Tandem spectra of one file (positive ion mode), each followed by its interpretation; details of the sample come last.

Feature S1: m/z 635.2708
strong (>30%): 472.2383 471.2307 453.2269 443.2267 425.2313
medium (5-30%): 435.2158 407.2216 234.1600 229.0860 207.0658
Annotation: Best ion formula, uncertain: C32H43O13+. A better scan would help confirm this. Elutes at 210 s.

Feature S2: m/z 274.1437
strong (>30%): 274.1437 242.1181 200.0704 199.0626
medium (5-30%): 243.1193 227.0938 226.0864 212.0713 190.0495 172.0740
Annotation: Ion C16H20NO3+, likely [M+H]+ of C16H19NO3; structure open. Elutes at 190 s.

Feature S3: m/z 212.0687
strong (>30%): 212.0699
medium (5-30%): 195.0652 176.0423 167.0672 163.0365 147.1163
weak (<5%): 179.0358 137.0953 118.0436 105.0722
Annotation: No formula scored well. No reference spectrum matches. Elutes at 210 s.

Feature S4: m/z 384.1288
strong (>30%): 222.0761 [C11H12NO4+]
medium (5-30%): 223.0784 207.0540 177.0549 [C10H9O3+]
weak (<5%): 222.0273 208.0567 205.1228 187.1104 163.0358 85.0291
Annotation: Ion C17H22NO9+, likely [M+H]+ of C17H21NO9; structure open. Elutes at 105 s.

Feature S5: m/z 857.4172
strong (>30%): 516.3085 [C30H44O7+•] 515.2993 [C30H43O7+] 497.2913 207.0648 [C11H11O4+] 149.0974
medium (5-30%): 533.3169 [C23H49O13+] 498.2915 479.2805 137.0950 [C9H13O+] 135.0801 [C9H11O+]
Annotation: Ion C42H65O18+, likely [M+H]+ of C42H64O18; structure open. Likely class: Steroids and steroid derivatives. Elutes at 206 s.

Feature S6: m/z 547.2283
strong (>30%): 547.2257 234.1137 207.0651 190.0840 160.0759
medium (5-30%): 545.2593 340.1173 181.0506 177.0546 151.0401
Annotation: Best ion formula, uncertain: C27H35N2O10+. This ion alone may not settle the call. Elutes at 118 s.

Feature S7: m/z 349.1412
strong (>30%): 349.1402 [precursor] 207.0646 [C11H11O4+] 175.0389 [C10H7O3+]
medium (5-30%): 347.1902 208.0723 [C11H12O4+•] 167.1038 [C8H16NaO2+] 127.0776 121.1084 119.0483 [C8H7O+] 79.0546 [C6H7+]
Annotation: Best ion formula, uncertain: C20H22NaO4+. Elutes at 161 s.

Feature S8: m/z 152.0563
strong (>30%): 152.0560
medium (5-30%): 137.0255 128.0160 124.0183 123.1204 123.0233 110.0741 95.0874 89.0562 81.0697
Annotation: Best ion formula, uncertain: C5H6N5O+. A better scan would help confirm this. Elutes at 37 s.

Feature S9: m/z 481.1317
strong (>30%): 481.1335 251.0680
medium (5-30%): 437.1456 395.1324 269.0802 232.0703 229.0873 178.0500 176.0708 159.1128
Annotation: By mass alone: 159.1128 C7H15N2O2+. No formula scored well. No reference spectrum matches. Elutes at 109 s.

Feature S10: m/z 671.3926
strong (>30%): 349.1403 [C18H17N6O2+] 345.2420 [C22H33O3+] 81.0300
medium (5-30%): 350.1463 347.1292 [C23H15N4+] 346.2470 327.1587 259.0938 [C11H11N6O2+] 243.1687 205.1019
Annotation: Best ion formula, uncertain: C38H51N6O5+. Elutes at 57 s.

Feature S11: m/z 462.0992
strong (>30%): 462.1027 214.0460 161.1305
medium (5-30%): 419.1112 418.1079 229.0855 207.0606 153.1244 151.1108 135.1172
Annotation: Precursor loses CO2 to 418.1079. No formula scored well. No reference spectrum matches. Elutes at 110 s.

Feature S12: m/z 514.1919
strong (>30%): 247.1331 [C15H19O3+] 206.0807 [C11H12NO3+]
medium (5-30%): 409.1852 [C21H29O8+] 265.1470 248.1360 229.1225 [C15H17O2+] 207.0838 191.0562 161.0957 [C11H13O+] 145.1011 [C11H13+]
Annotation: Best ion formula, uncertain: C23H32NO12+. Elutes at 144 s.

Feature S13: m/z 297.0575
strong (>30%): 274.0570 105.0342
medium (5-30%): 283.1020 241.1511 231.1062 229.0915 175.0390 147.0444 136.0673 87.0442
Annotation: By mass alone: 87.0442 C4H7O2+. No formula scored well. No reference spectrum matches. Elutes at 51 s.

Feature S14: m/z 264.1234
strong (>30%): 264.1239 [precursor]
medium (5-30%): 220.0946 219.0886 [C12H13NO3+•] 205.0719 204.0646 [C11H10NO3+ (loss of C3H8O)] 177.0790 [C10H11NO2+•] 121.0847 120.0801 [C8H10N+] 116.0710 [C5H10NO2+]
weak (<5%): 177.0550 [C10H9O3+ (loss of C4H9NO)]
Annotation: Ion C14H18NO4+, likely [M+H]+ of C14H17NO4; structure open. Elutes at 98 s.

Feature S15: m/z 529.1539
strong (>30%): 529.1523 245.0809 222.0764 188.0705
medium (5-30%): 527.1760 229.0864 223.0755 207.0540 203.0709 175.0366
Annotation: Best ion formula, uncertain: C21H30NaO14+. This ion alone may not settle the call. Elutes at 121 s.

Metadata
Sample origin: Citrus sinensis
Acquired on: maXis 4G
Preparation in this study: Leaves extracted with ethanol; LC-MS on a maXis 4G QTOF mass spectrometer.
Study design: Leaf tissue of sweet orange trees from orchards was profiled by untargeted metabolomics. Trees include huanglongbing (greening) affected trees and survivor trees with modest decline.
Method: maXis 4G LC-MS
Extract: ethanol
Material: leaf
Dataset: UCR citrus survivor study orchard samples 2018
